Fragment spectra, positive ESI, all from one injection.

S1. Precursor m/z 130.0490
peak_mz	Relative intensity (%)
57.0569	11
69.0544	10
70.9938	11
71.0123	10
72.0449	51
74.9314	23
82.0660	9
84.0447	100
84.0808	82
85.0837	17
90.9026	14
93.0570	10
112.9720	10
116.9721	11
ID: Tentative composition C5H8NO3+. Eluted at 0.8 min.
Annotated peaks: 84.0447: C4H6NO+ (loss of CH2O2); 72.0449: C3H6NO+ (loss of C2H2O2); 71.0123: C3H3O2+ (loss of C2H5NO)

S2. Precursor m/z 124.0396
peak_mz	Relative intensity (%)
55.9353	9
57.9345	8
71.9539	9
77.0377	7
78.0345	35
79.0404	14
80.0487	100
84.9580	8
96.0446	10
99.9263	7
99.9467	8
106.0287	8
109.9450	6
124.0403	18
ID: Tentative composition C6H6NO2+. The call may need more than this one scan. Eluted at 0.9 min.
Annotated peaks: 124.0403: C6H6NO2+ (precursor); 106.0287: C6H4NO+ (loss of H2O); 96.0446: C5H6NO+ (loss of CO); 80.0487: C5H6N+ (loss of CO2); 78.0345: C5H4N+ (loss of CH2O2)
Chance of each structure for C6H5NO2 [M+H]+: nicotinic acid, O=C(O)c1cccnc1 50%; not listed 50%

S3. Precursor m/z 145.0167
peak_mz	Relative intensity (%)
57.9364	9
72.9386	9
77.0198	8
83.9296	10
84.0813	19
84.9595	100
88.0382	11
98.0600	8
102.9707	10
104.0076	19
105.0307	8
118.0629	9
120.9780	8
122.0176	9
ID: Unknown. Eluted at 1.3 min.

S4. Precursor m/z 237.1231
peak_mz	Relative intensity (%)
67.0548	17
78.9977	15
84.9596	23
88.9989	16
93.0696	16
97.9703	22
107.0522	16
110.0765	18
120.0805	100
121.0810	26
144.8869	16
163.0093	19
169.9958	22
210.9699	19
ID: C12H17N2O3+; most likely C12H16N2O3 as [M+H]+. No structure assigned. Some main peaks are unassigned, so the spectrum may be mixed. Eluted at 1.6 min.

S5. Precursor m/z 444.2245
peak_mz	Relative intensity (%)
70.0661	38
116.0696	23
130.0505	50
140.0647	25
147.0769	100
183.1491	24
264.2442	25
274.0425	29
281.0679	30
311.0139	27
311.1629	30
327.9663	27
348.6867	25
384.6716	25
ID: Low-mass fragments fit 130.0505 C5H8NO3+, 70.0661 C4H8N+. Possible markers: 70.0661 (proline immonium). Eluted at 1.8 min.

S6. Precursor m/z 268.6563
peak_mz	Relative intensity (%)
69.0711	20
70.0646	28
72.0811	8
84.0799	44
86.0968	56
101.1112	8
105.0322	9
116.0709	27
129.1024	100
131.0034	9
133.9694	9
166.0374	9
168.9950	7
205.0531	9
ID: No annotation. Eluted at 1.8 min.

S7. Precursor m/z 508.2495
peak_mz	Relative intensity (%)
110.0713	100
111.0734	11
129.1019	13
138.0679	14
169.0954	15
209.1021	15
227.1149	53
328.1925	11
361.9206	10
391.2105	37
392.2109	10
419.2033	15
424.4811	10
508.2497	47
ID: No confident match or formula. Eluted at 1.9 min.

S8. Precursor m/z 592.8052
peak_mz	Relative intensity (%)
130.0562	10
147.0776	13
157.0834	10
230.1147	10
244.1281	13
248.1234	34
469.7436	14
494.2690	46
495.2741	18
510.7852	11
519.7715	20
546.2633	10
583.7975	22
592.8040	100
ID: No annotation. Eluted at 2.2 min.

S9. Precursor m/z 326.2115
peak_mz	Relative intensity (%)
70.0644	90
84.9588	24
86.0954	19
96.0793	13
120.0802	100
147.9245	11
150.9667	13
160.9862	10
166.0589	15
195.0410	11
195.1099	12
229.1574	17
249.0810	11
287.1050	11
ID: Tentative composition C21H28NO2+. Eluted at 2.3 min.
Annotated peaks: 120.0802: C8H10N+; 70.0644: C4H8N+

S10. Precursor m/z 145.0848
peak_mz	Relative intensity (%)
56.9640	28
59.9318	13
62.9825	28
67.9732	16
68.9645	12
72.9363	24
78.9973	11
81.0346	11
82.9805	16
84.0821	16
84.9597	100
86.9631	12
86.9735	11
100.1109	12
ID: Not annotated. Eluted at 2.4 min.

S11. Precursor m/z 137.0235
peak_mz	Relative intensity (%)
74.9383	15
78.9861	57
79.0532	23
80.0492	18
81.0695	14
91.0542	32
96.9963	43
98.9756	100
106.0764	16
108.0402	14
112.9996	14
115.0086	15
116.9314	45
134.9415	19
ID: Tentative composition C7H5O3+. Some main peaks are unassigned, so the spectrum may be mixed. Eluted at 2.4 min.

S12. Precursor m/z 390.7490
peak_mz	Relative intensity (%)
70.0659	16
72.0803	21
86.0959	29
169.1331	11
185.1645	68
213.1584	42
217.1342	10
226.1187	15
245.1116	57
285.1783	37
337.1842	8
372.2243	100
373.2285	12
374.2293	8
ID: Low-mass fragments fit 86.0959 C5H12N+, 72.0803 C4H10N+, 70.0659 C4H8N+. Possible markers: 86.0959 (leucine or isoleucine immonium), 70.0659 (proline immonium). Eluted at 2.4 min.

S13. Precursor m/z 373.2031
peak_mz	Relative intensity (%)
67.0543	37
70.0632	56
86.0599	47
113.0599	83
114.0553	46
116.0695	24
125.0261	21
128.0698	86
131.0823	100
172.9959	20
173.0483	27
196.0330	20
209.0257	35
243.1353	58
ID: Low-mass fragments fit 114.0553 C5H8NO2+, 86.0599 C4H8NO+, 67.0543 C5H7+. Eluted at 2.5 min.

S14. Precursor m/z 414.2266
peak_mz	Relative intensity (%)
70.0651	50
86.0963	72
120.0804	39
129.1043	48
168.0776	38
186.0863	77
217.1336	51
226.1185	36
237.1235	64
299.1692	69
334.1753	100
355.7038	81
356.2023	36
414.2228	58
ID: Low-mass fragments fit 86.0963 C5H12N+, 70.0651 C4H8N+. Possible markers: 86.0963 (leucine or isoleucine immonium), 70.0651 (proline immonium). Eluted at 2.5 min.

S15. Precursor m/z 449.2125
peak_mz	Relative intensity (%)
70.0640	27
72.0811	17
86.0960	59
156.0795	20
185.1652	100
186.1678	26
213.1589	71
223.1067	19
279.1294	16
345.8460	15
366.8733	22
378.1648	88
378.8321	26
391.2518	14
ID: Low-mass fragments fit 86.0960 C5H12N+, 72.0811 C4H10N+. Possible markers: 86.0960 (leucine or isoleucine immonium). Eluted at 2.7 min.

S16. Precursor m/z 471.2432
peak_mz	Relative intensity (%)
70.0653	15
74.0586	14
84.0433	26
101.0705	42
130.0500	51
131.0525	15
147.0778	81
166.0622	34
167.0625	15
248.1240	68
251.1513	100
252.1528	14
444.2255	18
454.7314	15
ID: Low-mass fragments fit 130.0500 C5H8NO3+, 101.0705 C4H9N2O+, 70.0653 C4H8N+. Eluted at 2.7 min.

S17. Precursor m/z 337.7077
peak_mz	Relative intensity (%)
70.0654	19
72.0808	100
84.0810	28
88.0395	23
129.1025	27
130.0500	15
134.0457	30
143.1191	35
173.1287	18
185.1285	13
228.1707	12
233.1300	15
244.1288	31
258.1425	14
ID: Low-mass fragments fit 130.0500 C5H8NO3+, 88.0395 C3H6NO2+, 84.0810 C5H10N+, 72.0808 C4H10N+, 70.0654 C4H8N+. Possible markers: 84.0810 (lysine or pipecolate immonium), 70.0654 (proline immonium). Eluted at 2.8 min.

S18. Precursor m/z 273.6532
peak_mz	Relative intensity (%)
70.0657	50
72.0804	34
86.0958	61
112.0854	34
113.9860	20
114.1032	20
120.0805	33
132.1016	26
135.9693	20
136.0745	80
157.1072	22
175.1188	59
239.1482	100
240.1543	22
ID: Low-mass fragments fit 72.0804 C4H10N+, 70.0657 C4H8N+. Possible markers: 70.0657 (proline immonium). Eluted at 2.9 min.

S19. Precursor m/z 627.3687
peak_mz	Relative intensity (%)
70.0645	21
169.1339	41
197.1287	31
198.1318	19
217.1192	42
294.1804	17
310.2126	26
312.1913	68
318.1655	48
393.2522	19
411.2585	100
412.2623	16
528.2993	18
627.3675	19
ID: [M+H]+ of C29H50N6O9; a weak lead is CCC(C)C(NC(=O)C1CCCN1C(=O)C(N)C(C)C)C(=O)NC(C(=O)N1CCCC1C(=O)NC(C(=O)O)C(C)O)C(C)O or something close to it. Eluted at 3.0 min.
Annotated peaks: 627.3675: C29H51N6O9+ (precursor); 528.2993: C28H40N4O6+•; 310.2126: C16H28N3O3+; 197.1287: C10H17N2O2+; 169.1339: C9H17N2O+; 70.0645: C4H8N+
Chance of each structure for C29H50N6O9 [M+H]+: CCC(C)C(NC(=O)C1CCCN1C(=O)C(N)C(C)C)C(=O)NC(C(=O)N1CCCC1C(=O)NC(C(=O)O)C(C)O)C(C)O 38%; CC(C)CC(NC(=O)C1CCCN1C(=O)C(N)C(C)C)C(=O)NC(C(=O)N1CCCC1C(=O)NC(C(=O)O)C(C)O)C(C)O (in silico) 4%; not listed 58%

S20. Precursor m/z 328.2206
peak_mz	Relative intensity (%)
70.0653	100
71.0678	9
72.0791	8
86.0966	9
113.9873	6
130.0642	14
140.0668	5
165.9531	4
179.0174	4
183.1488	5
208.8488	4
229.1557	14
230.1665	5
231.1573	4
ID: Tentative composition C16H30N3O4+. This scan alone may not settle the call. Eluted at 3.1 min.
Annotated peaks: 230.1665: C14H20N3+ (loss of C2H10O4); 229.1557: C11H21N2O3+ (loss of C5H9NO); 183.1488: C10H19N2O+; 86.0966: C5H12N+; 70.0653: C4H8N+
Chance of each structure for C16H29N3O4 [M+H]+: Diprotin B, CC(C)CC(NC(=O)C1CCCN1C(=O)C(N)C(C)C)C(=O)O 14%; CCC(C)C(NC(=O)C1CCCN1C(=O)C(N)C(C)C)C(=O)O 13%; Ile-Pro-Val, CCC(C)C(N)C(=O)N1CCCC1C(=O)NC(C(=O)O)C(C)C 5%; not listed 68%

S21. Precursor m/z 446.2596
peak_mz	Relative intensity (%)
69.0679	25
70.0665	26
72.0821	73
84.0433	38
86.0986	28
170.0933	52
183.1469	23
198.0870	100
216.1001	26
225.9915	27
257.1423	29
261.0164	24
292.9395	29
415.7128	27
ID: Low-mass fragments fit 72.0821 C4H10N+, 70.0665 C4H8N+. Possible markers: 70.0665 (proline immonium). Eluted at 3.3 min.

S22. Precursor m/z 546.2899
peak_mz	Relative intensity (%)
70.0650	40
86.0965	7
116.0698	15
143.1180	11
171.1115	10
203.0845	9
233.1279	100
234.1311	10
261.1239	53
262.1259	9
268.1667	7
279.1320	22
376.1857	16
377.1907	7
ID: Low-mass fragments fit 116.0698 C5H10NO2+, 86.0965 C5H12N+, 70.0650 C4H8N+. Possible markers: 70.0650 (proline immonium). Eluted at 3.8 min.

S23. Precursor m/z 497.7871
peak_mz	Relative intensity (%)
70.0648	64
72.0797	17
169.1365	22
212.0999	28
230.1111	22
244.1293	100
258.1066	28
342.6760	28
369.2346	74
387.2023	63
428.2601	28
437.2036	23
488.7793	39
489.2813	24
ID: Low-mass fragments fit 70.0648 C4H8N+. Possible markers: 70.0648 (proline immonium). Eluted at 3.9 min.

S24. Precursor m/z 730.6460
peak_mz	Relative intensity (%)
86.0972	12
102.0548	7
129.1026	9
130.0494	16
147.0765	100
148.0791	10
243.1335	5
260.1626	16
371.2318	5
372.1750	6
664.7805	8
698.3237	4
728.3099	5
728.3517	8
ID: Low-mass fragments fit 147.0765 C5H11N2O3+, 102.0548 C4H8NO2+, 86.0972 C5H12N+. Eluted at 3.9 min.

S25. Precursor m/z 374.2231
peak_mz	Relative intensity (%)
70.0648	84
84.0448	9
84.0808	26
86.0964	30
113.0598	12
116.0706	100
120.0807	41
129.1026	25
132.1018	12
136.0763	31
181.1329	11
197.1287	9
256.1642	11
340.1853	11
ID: Low-mass fragments fit 116.0706 C5H10NO2+, 86.0964 C5H12N+, 84.0808 C5H10N+, 84.0448 C4H6NO+, 70.0648 C4H8N+. Possible markers: 86.0964 (leucine or isoleucine immonium), 84.0808 (lysine or pipecolate immonium), 70.0648 (proline immonium). Eluted at 4.2 min.

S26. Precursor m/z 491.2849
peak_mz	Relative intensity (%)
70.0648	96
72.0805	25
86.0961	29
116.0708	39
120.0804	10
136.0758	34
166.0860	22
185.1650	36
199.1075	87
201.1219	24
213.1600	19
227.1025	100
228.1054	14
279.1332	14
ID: Low-mass fragments fit 116.0708 C5H10NO2+, 86.0961 C5H12N+, 72.0805 C4H10N+, 70.0648 C4H8N+. Possible markers: 86.0961 (leucine or isoleucine immonium), 70.0648 (proline immonium). Eluted at 4.2 min.

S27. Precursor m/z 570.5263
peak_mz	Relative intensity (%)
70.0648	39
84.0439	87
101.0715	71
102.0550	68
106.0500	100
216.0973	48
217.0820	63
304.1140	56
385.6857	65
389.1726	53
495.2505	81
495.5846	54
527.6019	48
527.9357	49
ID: Low-mass fragments fit 106.0500 C3H8NO3+, 102.0550 C4H8NO2+, 101.0715 C4H9N2O+, 70.0648 C4H8N+. Possible markers: 70.0648 (proline immonium). Eluted at 4.3 min.

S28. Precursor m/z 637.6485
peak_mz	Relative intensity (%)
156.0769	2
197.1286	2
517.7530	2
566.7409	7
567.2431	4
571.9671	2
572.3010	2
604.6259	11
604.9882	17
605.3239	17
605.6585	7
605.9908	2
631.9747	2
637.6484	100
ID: Unassigned. Eluted at 4.4 min.

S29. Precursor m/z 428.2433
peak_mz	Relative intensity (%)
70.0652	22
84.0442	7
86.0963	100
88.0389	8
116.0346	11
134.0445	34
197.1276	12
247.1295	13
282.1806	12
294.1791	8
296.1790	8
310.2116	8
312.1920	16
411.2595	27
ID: Low-mass fragments fit 116.0346 C4H6NO3+, 88.0389 C3H6NO2+, 86.0963 C5H12N+, 84.0442 C4H6NO+, 70.0652 C4H8N+. Possible markers: 86.0963 (leucine or isoleucine immonium), 70.0652 (proline immonium). Eluted at 4.4 min.

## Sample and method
Organism: Penicillium solitum
MS platform: impact
Strain: 12
Medium: cheese curd agar
Treatment: monoculture (no partner)
Project: Fungi IKproject pooledbiologicalreplicates MS2
Accession: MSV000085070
